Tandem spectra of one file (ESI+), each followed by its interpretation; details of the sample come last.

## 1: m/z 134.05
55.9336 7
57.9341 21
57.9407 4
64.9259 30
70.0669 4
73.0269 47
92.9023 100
Likely inorganic or metal-containing ion. A better scan would help confirm this. Confidence 0.78. Elutes at 713 s.

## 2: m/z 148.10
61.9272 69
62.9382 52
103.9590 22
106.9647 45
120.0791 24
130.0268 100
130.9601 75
Likely inorganic or metal-containing ion. Confidence 0.80. Elutes at 713 s.

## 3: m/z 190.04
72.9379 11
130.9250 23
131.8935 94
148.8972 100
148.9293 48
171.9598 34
Likely inorganic or metal-containing ion. Confidence 0.80. Elutes at 713 s.

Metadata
MS platform: ABI Sciex 5600 TripleTOF
Study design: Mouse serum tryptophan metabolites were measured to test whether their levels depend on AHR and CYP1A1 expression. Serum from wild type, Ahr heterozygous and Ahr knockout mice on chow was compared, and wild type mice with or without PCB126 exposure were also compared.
Run type: standard
This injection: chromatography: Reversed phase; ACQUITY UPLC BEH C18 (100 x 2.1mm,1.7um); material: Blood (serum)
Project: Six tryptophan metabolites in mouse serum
